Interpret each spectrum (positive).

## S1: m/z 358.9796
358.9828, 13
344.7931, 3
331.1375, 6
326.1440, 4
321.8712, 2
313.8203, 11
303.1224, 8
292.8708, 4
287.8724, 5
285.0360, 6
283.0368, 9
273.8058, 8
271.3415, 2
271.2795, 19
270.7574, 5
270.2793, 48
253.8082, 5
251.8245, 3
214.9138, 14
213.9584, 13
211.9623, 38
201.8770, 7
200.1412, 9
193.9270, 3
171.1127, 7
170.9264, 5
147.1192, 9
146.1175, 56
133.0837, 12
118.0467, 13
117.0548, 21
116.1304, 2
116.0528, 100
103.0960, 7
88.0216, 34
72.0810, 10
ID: Small ions: 146.1175 C7H16NO2+, 72.0810 C4H10N+. Retention 3.8 min.

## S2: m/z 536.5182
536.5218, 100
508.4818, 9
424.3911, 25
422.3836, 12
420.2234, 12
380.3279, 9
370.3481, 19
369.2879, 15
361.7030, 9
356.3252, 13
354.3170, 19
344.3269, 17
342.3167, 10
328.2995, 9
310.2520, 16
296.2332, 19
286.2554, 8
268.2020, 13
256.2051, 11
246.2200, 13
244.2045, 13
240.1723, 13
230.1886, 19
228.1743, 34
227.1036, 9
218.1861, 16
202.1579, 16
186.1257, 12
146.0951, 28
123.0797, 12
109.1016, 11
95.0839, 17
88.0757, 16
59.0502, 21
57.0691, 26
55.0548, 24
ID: Small ions: 109.1016 C8H13+, 88.0757 C4H10NO+, 57.0691 C4H9+, 55.0548 C4H7+. Retention 8.6 min.

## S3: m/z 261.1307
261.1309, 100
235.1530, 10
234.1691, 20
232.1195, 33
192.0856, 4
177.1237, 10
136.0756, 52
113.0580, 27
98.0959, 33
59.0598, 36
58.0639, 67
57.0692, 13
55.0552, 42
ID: Small ions: 98.0959 C6H12N+, 59.0598 C2H7N2+, 57.0692 C4H9+. Retention 9.2 min.

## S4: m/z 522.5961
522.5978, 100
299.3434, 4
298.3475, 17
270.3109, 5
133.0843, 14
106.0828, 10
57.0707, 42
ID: [M+H]+ of C36H75N; a weak lead is N,N-Didodecyl-1-dodecanamine, CCCCCCCCCCCCN(CCCCCCCCCCCC)CCCCCCCCCCCC or something close to it. Likely class: Organonitrogen compounds. Estimated probability 0.56. Retention 11.3 min.
Possible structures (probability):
- N,N-Didodecyl-1-dodecanamine, CCCCCCCCCCCCN(CCCCCCCCCCCC)CCCCCCCCCCCC as [M+H]+ 0.56
- hexadecyl-dimethyl-octadecylazanium, CCCCCCCCCCCCCCCCCC[N+](C)(C)CCCCCCCCCCCCCCCC as [M]+ 0.06
- other 0.38
Peak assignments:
- 57.0707 = C4H9+
- 298.3475 = C20H44N+
- 522.5978 = precursor

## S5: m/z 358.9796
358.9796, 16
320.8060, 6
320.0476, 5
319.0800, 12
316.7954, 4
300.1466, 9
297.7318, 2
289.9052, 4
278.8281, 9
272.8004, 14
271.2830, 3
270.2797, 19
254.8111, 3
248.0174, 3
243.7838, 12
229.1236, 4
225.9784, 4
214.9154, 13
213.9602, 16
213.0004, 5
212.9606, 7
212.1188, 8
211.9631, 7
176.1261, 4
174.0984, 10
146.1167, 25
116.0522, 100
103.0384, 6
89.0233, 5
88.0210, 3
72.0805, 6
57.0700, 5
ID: Small ions: 103.0384 C4H7O3+, 89.0233 C3H5O3+, 72.0805 C4H10N+, 57.0700 C4H9+. Retention 15.1 min.

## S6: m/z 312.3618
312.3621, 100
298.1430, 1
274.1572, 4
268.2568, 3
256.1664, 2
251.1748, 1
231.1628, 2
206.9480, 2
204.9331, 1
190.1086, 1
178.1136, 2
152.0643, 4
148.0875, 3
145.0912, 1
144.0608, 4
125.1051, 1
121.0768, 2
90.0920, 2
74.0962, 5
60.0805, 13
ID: Small ions: 90.0920 C4H12NO+, 74.0962 C4H12N+, 60.0805 C3H10N+. Retention 14.3 min.

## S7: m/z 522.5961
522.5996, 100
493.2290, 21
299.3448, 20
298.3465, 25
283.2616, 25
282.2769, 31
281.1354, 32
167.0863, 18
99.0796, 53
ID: Composition C36H76N+; not identified further. This scan alone may not settle the call. Much of the strong signal is not assigned to this ion. Retention 10.5 min.

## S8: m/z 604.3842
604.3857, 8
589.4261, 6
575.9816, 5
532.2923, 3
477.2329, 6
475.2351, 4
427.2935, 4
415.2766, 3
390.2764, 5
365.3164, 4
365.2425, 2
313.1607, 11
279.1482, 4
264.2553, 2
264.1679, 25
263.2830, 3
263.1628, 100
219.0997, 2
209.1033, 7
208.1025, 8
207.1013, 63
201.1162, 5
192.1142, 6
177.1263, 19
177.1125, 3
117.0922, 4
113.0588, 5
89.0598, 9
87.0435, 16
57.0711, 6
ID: Likely Cc1cc(CCC(=O)OCCOCCOCCOC(=O)CCc2cc(C)c(O)c(C(C)(C)C)c2)cc(C(C)(C)C)c1O (C34H50O8, [M+NH4]+). Likely class: Benzene and substituted derivatives. Estimated probability 0.70. Retention 8.6 min.
Possible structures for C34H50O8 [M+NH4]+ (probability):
- Cc1cc(CCC(=O)OCCOCCOCCOC(=O)CCc2cc(C)c(O)c(C(C)(C)C)c2)cc(C(C)(C)C)c1O 0.70
- Cc1cc(O)c(C(C)(C)C)cc1CCC(=O)OCCOCCOCCOC(=O)CCc1cc(C(C)(C)C)c(O)cc1C 0.05
- other 0.25
Peak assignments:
- 87.0435 = C4H7O2+
- 113.0588 = C6H9O2+
- 177.1263 = C12H17O+ from *Cc1cc(C)c(O)c(C(C)(C)C)c1
- 207.1013 = C12H15O3+
- 263.1628 = C16H23O3+ from *CCOC(=O)CCc1cc(C)c(O)c(C(C)(C)C)c1
- 604.3857 = precursor

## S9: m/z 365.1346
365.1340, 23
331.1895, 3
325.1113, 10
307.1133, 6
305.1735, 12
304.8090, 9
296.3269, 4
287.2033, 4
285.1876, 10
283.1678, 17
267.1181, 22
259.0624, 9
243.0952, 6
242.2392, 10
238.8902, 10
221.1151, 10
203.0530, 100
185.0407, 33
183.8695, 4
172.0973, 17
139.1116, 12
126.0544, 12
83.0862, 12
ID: Best ion formula, uncertain: C20H22NaO5+. This scan alone may not settle the call. Retention 3.8 min.

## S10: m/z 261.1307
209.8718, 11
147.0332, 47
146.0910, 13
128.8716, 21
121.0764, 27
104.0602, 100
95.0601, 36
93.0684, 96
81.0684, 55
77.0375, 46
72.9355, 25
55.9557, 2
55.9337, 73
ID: Losses from the precursor: C6H12O6 to 81.0684. Small ions: 95.0601 C5H7N2+. Retention 2.4 min.

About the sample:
MS platform: 6545 Q-TOF LC/MS
Run type: blank
Method: Agilent 6545 Q-TOF LC/MS
Study: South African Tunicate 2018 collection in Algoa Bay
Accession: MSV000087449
